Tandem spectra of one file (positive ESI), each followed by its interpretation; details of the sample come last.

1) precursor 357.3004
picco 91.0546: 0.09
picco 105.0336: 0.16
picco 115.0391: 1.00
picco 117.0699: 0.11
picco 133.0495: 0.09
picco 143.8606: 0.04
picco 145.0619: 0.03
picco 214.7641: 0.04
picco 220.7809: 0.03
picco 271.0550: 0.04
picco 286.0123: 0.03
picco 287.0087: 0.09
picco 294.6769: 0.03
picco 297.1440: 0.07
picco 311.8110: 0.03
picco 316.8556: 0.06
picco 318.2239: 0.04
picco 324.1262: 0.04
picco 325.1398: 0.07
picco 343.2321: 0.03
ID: Ranked ion formulas (unconfirmed): C21H41O4+ 0.51. Top candidate: [M+H]+ of C21H40O4. Under C21H41O4+: fragments: 133.0495 C5H9O4+, 117.0699 C9H9+, 115.0391 C5H7O3+, 105.0336 C7H5O+, 91.0546 C7H7+. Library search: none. RT = 10.4 min

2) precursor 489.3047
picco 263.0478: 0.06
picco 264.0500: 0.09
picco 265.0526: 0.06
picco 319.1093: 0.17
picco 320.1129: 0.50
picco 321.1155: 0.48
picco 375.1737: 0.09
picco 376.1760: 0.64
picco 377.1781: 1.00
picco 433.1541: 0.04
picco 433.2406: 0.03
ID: Ion formula probably C29H44O4P+. What was isolated is the M+2 isotope of that ion. RT = 11.1 min

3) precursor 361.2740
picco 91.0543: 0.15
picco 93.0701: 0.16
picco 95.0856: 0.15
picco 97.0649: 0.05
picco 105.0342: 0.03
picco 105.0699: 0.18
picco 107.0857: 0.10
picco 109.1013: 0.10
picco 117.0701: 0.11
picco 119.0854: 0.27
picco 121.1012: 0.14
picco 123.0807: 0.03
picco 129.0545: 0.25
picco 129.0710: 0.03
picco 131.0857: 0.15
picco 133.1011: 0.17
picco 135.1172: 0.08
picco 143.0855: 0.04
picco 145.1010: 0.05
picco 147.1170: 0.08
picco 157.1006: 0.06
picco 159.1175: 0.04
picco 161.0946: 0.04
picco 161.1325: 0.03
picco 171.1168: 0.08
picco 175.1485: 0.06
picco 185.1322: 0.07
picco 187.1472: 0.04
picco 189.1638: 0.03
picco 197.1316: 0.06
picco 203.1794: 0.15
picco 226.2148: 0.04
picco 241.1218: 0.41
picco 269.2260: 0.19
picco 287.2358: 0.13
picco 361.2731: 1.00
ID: The ion is C23H37O3+. RT = 10.5 min.
Peak assignments: 361.2731 C23H37O3+ precursor; 287.2358 C20H31O+ (loss of C3H6O2); 269.2260 C20H29+ (loss of C3H8O3); 203.1794 C15H23+; 197.1316 C15H17+; 189.1638 C14H21+; 185.1322 C14H17+; 175.1485 C13H19+; 171.1168 C13H15+; 161.1325 C12H17+; 159.1175 C12H15+; 157.1006 C12H13+; 147.1170 C11H15+; 145.1010 C11H13+; 143.0855 C11H11+; 135.1172 C10H15+; 133.1011 C10H13+; 131.0857 C10H11+; 129.0545 C6H9O3+; 123.0807 C8H11O+; 121.1012 C9H13+; 119.0854 C9H11+; 117.0701 C9H9+; 109.1013 C8H13+; 107.0857 C8H11+; 105.0699 C8H9+; 105.0342 C7H5O+; 97.0649 C6H9O+; 95.0856 C7H11+; 93.0701 C7H9+; 91.0543 C7H7+

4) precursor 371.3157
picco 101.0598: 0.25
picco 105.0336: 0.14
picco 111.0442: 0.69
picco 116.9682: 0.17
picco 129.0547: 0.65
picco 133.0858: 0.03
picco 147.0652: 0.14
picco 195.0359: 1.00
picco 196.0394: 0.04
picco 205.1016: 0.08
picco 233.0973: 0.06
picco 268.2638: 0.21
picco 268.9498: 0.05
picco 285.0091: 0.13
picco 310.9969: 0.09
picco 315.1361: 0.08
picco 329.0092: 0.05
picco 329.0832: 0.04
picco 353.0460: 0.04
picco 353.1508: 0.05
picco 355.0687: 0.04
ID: The ion is C22H43O4+. Likely class: Fatty Acyls. RT = 10.0 min.
Peak assignments: 147.0652 C6H11O4+; 129.0547 C6H9O3+; 111.0442 C6H7O2+; 105.0336 C7H5O+; 101.0598 C5H9O2+

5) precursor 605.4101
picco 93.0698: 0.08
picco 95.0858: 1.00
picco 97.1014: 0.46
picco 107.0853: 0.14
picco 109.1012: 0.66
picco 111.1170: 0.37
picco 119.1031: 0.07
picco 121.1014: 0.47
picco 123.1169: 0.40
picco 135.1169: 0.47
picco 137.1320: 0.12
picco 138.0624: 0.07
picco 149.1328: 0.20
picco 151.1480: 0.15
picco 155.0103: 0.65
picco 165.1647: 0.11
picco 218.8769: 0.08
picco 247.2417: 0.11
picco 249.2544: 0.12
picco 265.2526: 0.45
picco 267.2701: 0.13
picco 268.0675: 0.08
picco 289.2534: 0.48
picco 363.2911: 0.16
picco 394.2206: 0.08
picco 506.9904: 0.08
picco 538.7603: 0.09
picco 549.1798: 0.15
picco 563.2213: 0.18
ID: Fragments with one fitting formula: 151.1480 C11H19+, 149.1328 C11H17+, 137.1320 C10H17+, 135.1169 C10H15+, 123.1169 C9H15+, 121.1014 C9H13+, 111.1170 C8H15+, 109.1012 C8H13+, 107.0853 C8H11+, 97.1014 C7H13+, 95.0858 C7H11+, 93.0698 C7H9+. No formula scored well. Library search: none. RT = 11.2 min

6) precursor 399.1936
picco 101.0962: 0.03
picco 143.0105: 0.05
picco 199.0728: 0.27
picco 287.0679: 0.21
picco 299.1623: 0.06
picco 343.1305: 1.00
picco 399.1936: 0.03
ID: Losses from the precursor: C4H8 to 343.1305. Ranked ion formulas (unconfirmed): C20H32O6P+ 0.55; C25H28NaO3+ 0.08. Top candidate: [M+H]+ of C20H31O6P. Under C20H32O6P+: fragments: 343.1305 C16H24O6P+, 299.1623 C12H28O6P+, 287.0679 C12H16O6P+, 199.0728 C6H16O5P+, 143.0105 C2H8O5P+. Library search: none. RT = 10.9 min

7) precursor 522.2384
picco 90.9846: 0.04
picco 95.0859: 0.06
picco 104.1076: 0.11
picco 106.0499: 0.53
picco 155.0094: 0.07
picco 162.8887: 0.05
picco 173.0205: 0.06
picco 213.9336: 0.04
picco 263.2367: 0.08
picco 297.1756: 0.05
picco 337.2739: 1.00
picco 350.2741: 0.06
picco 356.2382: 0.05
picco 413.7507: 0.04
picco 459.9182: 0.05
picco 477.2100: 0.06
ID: Fragments with one fitting formula: 106.0499 C3H8NO3+, 104.1076 C5H14NO+, 95.0859 C7H11+. No formula scored well. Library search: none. RT = 10.1 min

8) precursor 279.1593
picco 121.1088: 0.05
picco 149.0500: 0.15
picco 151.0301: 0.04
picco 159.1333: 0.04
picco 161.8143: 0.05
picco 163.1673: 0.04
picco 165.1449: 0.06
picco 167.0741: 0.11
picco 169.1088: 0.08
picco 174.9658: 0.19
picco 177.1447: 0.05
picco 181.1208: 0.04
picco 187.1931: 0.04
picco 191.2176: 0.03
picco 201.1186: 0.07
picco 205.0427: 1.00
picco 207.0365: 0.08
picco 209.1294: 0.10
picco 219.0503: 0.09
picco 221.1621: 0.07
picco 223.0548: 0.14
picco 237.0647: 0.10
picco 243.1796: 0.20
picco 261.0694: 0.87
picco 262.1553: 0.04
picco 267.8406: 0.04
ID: Ion formula probably C16H23O4+. A better scan would help confirm this. Some main peaks are unassigned, so the spectrum may be mixed. RT = 10.6 min

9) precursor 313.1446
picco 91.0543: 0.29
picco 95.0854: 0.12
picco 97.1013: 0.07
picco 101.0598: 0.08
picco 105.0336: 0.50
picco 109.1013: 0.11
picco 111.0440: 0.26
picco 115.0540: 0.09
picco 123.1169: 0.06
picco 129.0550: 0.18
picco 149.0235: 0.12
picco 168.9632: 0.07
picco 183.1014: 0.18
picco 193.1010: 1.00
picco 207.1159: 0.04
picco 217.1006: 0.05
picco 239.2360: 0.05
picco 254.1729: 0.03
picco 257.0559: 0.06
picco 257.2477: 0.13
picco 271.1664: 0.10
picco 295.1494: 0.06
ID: Likely formula C19H20O4 ([M+H]+, ion C19H21O4+). RT = 10.8 min.
Peak assignments: 217.1006 C17H13+ (loss of C2H8O4); 193.1010 C15H13+; 183.1014 C10H15O3+; 149.0235 C8H5O3+; 129.0550 C6H9O3+; 123.1169 C9H15+; 115.0540 C9H7+; 111.0440 C6H7O2+; 109.1013 C8H13+; 105.0336 C7H5O+; 101.0598 C5H9O2+; 97.1013 C7H13+; 95.0854 C7H11+; 91.0543 C7H7+

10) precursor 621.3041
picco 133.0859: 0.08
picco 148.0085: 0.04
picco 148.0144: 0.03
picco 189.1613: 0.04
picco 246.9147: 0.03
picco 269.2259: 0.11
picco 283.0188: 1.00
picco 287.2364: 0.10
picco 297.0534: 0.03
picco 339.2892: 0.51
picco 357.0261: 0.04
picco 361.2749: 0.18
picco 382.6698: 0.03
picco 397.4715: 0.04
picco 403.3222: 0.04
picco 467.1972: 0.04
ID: The ion is C29H50O12P+. RT = 10.5 min

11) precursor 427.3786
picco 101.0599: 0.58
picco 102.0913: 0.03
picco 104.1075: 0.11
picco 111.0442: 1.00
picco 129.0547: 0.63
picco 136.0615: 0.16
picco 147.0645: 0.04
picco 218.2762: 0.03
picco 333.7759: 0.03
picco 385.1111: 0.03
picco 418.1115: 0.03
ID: Likely formula C26H50O4 ([M+H]+, ion C26H51O4+). Likely class: Fatty Acyls. A better scan would help confirm this. RT = 10.2 min.
Peak assignments: 147.0645 C6H11O4+; 129.0547 C6H9O3+; 111.0442 C6H7O2+; 101.0599 C5H9O2+

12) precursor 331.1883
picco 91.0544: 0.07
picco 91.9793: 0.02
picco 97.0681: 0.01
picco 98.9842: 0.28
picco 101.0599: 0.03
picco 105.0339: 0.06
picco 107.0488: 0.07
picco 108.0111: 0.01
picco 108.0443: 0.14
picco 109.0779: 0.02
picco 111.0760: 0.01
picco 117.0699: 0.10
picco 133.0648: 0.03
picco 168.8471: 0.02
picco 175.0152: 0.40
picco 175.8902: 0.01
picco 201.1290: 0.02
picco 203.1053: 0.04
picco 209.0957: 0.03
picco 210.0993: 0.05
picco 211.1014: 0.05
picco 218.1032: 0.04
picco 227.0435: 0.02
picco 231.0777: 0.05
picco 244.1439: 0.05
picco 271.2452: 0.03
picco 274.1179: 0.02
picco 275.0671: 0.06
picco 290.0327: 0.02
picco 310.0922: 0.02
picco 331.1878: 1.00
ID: Fragments with one fitting formula: 117.0699 C9H9+, 108.0443 C6H6NO+, 101.0599 C5H9O2+, 91.0544 C7H7+. Possible markers: 91.0544 (benzyl or tropylium). No formula scored well. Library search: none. RT = 10.6 min

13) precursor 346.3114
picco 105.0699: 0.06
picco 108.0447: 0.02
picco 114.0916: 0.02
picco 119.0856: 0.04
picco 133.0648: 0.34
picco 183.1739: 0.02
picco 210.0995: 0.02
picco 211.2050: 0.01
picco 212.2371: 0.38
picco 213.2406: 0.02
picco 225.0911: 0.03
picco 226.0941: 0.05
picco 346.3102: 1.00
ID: Likely formula C23H40NO ([M]+, ion C23H40NO+). RT = 10.8 min.
Possible structures for C23H40NO [M]+ (probability): CCCCCCCCCCCC[N+](C)(C)Cc1ccc(C(C)=O)cc1 (in silico), p=0.18; other, p=0.82
Peak assignments: 346.3102 C23H40NO+ precursor; 212.2371 C14H30N+; 183.1739 C12H23O+; 133.0648 C9H9O+; 119.0856 C9H11+; 114.0916 C6H12NO+; 108.0447 C6H6NO+; 105.0699 C8H9+

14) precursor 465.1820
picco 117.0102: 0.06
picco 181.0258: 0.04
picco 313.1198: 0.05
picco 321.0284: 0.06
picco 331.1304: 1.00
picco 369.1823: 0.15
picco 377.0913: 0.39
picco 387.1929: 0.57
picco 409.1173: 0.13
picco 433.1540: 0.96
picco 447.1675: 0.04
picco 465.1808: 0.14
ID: Ranked ion formulas (unconfirmed): C20H35O8P2+ 0.19. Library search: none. RT = 10.7 min

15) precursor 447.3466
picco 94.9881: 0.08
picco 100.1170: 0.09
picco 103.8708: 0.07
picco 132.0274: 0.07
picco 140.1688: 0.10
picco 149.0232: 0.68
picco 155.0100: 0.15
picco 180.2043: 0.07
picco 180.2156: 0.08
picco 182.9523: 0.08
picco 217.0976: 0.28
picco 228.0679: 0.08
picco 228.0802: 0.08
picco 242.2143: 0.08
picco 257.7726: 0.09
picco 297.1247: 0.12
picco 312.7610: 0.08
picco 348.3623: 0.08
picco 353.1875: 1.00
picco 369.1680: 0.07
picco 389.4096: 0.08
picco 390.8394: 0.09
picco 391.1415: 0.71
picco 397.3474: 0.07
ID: Ion formula probably C28H47O4+. A better scan would help confirm this. RT = 10.0 min

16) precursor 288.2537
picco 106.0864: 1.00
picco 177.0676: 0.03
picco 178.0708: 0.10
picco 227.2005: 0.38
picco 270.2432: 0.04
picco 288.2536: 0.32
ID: [M+H]+ of C16H33NO3; probably Lauryl diethanolamide, CCCCCCCCCCCC(=O)N(CCO)CCO or a near isomer. Likely class: Fatty Acyls. RT = 10.4 min.
Possible structures for C16H33NO3 [M+H]+ (probability): Lauryl diethanolamide, CCCCCCCCCCCC(=O)N(CCO)CCO, p=0.43; other, p=0.57
Peak assignments: 288.2536 C16H34NO3+ precursor; 270.2432 C16H32NO2+ (loss of H2O); 227.2005 C14H27O2+ (loss of C2H7NO); 106.0864 C4H12NO2+

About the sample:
Sample origin: Homo sapiens
Instrument: LTQ Orbitrap Velos
Study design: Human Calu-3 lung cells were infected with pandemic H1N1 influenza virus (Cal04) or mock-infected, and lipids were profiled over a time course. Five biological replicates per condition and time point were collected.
Strain: Calu-3
Extract: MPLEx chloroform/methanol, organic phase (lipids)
Treatment: mock infection
Method: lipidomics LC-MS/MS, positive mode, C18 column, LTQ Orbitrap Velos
Material: cultured lung cells, lipid extract
Time: 36 h
Project: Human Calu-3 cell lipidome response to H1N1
